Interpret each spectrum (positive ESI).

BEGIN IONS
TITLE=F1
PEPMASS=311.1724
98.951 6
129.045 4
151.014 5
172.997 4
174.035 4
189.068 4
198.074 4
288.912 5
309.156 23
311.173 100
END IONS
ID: Small ions: 129.045 C8H5N2+. Tentative formulas, best first: C14H23N4O4+ 0.08. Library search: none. Retention 2.6 min.

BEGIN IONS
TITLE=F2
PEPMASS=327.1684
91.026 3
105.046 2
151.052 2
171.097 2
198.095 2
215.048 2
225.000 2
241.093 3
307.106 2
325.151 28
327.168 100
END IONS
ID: Best ion formula, uncertain: C17H24N2NaO3+. A better scan would help confirm this. Retention 2.6 min.

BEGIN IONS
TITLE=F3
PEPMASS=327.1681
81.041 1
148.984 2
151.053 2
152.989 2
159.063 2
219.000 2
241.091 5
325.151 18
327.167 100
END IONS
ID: Best ion formula, uncertain: C17H24N2NaO3+. A better scan would help confirm this. Retention 2.7 min.

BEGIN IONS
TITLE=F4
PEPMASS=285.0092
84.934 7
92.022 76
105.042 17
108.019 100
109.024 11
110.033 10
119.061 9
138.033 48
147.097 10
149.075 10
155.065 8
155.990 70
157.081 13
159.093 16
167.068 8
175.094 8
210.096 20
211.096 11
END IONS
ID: Formula: undetermined. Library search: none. Retention 2.8 min.

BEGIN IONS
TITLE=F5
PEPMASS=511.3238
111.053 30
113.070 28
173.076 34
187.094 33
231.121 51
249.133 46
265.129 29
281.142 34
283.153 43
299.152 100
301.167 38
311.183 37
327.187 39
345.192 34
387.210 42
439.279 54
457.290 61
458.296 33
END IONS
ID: Precursor loses 3 H2O to 457.290. Formula: undetermined. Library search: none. Retention 2.9 min.

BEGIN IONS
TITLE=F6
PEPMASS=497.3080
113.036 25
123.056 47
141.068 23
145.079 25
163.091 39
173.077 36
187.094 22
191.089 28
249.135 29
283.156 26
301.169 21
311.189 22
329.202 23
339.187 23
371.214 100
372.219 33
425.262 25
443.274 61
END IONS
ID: Precursor loses 3 H2O to 443.274. Formula: undetermined. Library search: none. Retention 2.9 min.

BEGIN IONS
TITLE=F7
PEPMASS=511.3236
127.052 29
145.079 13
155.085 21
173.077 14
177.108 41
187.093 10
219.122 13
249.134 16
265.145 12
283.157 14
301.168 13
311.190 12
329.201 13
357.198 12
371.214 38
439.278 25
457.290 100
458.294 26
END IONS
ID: Precursor loses 3 H2O to 457.290. Small ions: 155.085 C12H11+. Formula: undetermined. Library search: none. Retention 2.9 min.

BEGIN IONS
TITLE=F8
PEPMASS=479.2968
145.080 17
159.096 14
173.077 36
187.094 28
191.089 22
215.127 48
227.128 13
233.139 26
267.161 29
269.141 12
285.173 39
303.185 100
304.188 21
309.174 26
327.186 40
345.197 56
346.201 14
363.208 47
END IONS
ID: Formula: undetermined. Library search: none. Retention 2.9 min.

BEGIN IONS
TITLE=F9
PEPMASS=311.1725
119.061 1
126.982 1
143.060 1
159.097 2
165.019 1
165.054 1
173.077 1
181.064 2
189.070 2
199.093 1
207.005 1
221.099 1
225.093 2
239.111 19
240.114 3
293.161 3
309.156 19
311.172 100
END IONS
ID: Precursor loses H2O to 293.161. Small ions: 143.060 C9H7N2+. Formula: undetermined. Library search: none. Retention 3.0 min.

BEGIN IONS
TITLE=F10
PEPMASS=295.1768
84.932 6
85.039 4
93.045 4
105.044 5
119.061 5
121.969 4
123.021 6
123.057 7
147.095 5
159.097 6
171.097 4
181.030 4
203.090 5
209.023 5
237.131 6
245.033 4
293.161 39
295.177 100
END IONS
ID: Small ions: 105.044 C6H5N2+, 93.045 C5H5N2+, 85.039 C3H5N2O+. Tentative formulas, best first: C14H23N4O3+ 0.09. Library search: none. Retention 3.0 min.

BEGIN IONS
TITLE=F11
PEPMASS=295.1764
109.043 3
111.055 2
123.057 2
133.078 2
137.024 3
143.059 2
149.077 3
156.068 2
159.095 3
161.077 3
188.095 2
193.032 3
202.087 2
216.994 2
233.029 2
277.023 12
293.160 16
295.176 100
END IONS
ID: Small ions: 111.055 C5H7N2O+. Formula: undetermined. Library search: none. Retention 3.2 min.

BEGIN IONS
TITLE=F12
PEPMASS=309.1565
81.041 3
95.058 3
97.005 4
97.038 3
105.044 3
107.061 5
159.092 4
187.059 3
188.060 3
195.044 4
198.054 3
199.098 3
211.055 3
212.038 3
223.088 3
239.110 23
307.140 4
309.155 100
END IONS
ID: Small ions: 159.092 C10H11N2+, 107.061 C6H7N2+. Commonly read as 159.092 (tryptophan immonium), though other structures fit. Formula: undetermined. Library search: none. Retention 3.2 min.

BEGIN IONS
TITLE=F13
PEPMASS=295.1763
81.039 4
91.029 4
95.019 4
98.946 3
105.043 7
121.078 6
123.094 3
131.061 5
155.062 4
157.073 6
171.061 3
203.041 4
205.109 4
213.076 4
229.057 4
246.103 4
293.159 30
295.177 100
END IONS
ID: Small ions: 131.061 C8H7N2+, 91.029 C5H3N2+. Formula: undetermined. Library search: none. Retention 3.3 min.

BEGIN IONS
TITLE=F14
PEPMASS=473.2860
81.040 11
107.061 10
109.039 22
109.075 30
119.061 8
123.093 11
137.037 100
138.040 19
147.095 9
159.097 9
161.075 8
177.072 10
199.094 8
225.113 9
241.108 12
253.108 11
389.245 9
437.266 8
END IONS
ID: Small ions: 109.039 C5H5N2O+. Formula: undetermined. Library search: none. Retention 3.7 min.

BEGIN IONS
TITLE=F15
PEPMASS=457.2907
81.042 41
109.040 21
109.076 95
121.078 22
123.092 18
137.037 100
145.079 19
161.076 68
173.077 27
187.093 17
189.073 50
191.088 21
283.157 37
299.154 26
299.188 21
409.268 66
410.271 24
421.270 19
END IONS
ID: Precursor loses 2 H2O to 421.270. Small ions: 123.092 C7H11N2+, 109.076 C6H9N2+, 109.040 C5H5N2O+. Formula: undetermined. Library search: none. Retention 4.1 min.

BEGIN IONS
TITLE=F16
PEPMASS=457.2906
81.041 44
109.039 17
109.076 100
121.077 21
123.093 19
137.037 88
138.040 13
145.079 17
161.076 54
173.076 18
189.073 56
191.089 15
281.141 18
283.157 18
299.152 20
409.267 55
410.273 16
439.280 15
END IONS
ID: Precursor loses H2O to 439.280. Small ions: 109.076 C6H9N2+, 109.039 C5H5N2O+. Formula: undetermined. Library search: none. Retention 4.1 min.

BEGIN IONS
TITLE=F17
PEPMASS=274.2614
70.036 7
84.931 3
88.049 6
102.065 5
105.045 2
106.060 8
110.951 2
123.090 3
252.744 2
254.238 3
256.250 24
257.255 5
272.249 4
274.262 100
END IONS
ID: Precursor loses H2O to 256.250. Formula: undetermined. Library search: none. Retention 4.2 min.

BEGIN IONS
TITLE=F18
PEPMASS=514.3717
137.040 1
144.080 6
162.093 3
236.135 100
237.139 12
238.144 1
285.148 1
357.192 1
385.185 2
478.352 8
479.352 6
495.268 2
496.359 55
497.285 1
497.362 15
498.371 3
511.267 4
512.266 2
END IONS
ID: Precursor loses H2O to 496.359. Small ions: 144.080 C10H10N+. Formula: undetermined. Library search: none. Retention 4.3 min.

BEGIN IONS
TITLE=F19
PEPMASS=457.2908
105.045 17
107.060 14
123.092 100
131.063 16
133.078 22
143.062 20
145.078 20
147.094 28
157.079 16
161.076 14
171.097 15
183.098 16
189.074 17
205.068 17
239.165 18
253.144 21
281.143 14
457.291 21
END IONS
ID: Small ions: 123.092 C7H11N2+, 107.060 C6H7N2+. Formula: undetermined. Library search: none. Retention 4.5 min.

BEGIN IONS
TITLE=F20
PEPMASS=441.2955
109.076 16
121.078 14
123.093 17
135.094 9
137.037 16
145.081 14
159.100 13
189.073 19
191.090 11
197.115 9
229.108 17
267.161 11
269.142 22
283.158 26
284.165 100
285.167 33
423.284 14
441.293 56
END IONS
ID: Precursor loses H2O to 423.284. Small ions: 109.076 C6H9N2+. Formula: undetermined. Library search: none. Retention 4.6 min.

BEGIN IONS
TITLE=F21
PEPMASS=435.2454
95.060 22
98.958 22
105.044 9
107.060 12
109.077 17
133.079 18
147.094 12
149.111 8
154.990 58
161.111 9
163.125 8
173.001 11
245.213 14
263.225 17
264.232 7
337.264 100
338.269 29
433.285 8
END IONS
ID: Small ions: 107.060 C6H7N2+, 105.044 C6H5N2+, 95.060 C5H7N2+. Formula: undetermined. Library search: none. Retention 5.1 min.

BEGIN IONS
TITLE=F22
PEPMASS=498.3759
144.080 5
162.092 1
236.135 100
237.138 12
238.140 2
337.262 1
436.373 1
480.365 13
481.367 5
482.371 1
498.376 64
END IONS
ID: Precursor loses H2O to 480.365. Formula: undetermined. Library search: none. Retention 5.1 min.

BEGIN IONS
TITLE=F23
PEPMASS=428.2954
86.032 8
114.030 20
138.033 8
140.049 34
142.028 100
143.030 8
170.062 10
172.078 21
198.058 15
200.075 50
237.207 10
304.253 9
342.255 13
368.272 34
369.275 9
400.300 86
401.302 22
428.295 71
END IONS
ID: Precursor loses CO to 400.300, C2H4O2 to 368.272. Formula: undetermined. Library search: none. Retention 5.2 min.

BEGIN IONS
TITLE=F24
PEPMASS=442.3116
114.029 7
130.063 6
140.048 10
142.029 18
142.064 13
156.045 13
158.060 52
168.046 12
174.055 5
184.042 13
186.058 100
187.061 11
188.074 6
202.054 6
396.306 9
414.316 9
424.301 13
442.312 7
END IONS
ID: Precursor loses H2O to 424.301. Small ions: 142.064 C10H8N+. Tentative formulas, best first: C23H44N3O3S+ 0.10. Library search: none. Retention 5.3 min.

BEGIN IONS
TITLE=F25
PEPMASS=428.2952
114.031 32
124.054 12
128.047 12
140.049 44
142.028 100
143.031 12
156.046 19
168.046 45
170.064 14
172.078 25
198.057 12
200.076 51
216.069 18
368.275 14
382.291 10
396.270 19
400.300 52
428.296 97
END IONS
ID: Precursor loses CO to 400.300, C2H4O2 to 368.275. Formula: undetermined. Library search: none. Retention 5.4 min.

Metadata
Species named by the depositors: Several mushrooms species
Acquired on: impact HD
Extract: methanol
Material: mushroom fruiting body tissue
Setting: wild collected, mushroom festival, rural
Dataset: Mount Pisgah Mushrooms 2019 Samples
Repository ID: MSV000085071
